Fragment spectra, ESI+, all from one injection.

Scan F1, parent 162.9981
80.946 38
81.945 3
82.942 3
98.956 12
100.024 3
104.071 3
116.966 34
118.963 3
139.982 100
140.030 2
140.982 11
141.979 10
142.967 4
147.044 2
Likely inorganic or metal-containing ion. RT 392 s.

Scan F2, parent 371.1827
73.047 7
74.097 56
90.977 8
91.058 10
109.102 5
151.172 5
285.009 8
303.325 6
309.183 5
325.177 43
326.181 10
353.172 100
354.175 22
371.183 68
C20H28NaO5+; most likely C20H28O5 as [M+Na]+. No structure assigned. RT 391 s.
Peak assignments: 371.183 C20H28NaO5+ precursor; 353.172 C20H26NaO4+; 325.177 C19H26NaO3+; 309.183 C19H26NaO2+; 109.102 C8H13+

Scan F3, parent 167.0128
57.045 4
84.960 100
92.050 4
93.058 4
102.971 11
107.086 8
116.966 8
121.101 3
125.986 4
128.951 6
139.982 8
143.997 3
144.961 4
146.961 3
Reads as calcium adduct ion (CaC5H7N2O2+). RT 390 s.

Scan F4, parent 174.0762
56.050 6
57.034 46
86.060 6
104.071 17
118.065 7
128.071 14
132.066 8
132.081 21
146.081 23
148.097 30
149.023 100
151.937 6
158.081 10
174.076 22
Composition C7H12NO4+; not identified further. RT 394 s.

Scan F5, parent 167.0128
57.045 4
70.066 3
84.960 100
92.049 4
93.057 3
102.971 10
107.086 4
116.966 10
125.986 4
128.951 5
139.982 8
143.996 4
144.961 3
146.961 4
Likely inorganic or metal-containing ion. A better scan would help confirm this. RT 396 s.

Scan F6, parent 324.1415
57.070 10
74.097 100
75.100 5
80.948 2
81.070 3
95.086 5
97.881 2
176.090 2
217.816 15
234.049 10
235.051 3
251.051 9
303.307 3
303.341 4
Tentative composition C14H23NNaO6+. The call may need more than this one scan. RT 391 s.
Peak assignments: 95.086 C7H11+; 74.097 C4H12N+; 57.070 C4H9+

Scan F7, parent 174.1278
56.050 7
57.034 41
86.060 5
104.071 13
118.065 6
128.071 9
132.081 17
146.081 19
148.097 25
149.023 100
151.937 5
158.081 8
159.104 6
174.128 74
Tentative composition C12H16N+. Much of the strong signal is not assigned to this ion. RT 394 s.

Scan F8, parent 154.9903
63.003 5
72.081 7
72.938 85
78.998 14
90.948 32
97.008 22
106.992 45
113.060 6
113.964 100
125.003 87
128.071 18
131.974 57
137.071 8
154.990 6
Reads as iron adduct ion (FeC4H7N2O+). RT 394 s.

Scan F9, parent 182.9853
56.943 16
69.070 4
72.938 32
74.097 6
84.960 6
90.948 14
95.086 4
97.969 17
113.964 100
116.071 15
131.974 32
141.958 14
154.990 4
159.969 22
Likely inorganic or metal-containing ion. RT 393 s.

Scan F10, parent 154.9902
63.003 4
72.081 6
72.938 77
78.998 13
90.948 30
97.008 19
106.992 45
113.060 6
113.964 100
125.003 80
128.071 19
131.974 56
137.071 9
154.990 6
Reads as iron adduct ion (FeC4H7N2O+). RT 389 s.

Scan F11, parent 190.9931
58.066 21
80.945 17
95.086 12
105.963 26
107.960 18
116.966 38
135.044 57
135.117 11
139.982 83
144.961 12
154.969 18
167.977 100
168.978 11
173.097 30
Likely inorganic or metal-containing ion. RT 394 s.

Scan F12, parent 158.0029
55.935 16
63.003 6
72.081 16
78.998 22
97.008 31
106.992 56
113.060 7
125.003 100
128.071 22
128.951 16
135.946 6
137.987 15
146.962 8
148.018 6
Formula: undetermined. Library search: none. RT 392 s.

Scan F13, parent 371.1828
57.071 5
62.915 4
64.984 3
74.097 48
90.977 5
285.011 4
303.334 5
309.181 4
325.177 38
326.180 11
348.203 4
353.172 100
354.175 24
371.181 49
C20H28NaO5+; most likely C20H28O5 as [M+Na]+. No structure assigned. RT 397 s.
Peak assignments: 371.181 C20H28NaO5+ precursor; 353.172 C20H26NaO4+; 325.177 C19H26NaO3+; 57.071 C4H9+

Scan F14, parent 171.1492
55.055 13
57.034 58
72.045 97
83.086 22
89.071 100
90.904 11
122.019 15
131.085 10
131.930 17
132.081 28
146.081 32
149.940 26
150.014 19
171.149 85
C9H19N2O+; most likely C9H18N2O as [M+H]+. No structure assigned. RT 393 s.
Peak assignments: 171.149 C9H19N2O+ precursor; 89.071 C3H9N2O+; 83.086 C6H11+; 72.045 C3H6NO+; 57.034 C3H5O+; 55.055 C4H7+

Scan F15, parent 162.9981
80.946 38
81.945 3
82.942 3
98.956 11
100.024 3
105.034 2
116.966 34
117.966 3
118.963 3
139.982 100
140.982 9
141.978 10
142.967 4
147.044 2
Likely inorganic or metal-containing ion. RT 397 s.

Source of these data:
Source given for the study: environmental samples
MS platform: Q Exactive HF
Preparation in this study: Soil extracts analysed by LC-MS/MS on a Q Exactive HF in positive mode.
Sample: setting: forest; method: positive mode LC-MS/MS, Q Exactive HF; material: forest soil
Project: Tuebingen Forest Soil Meta-Metabolome
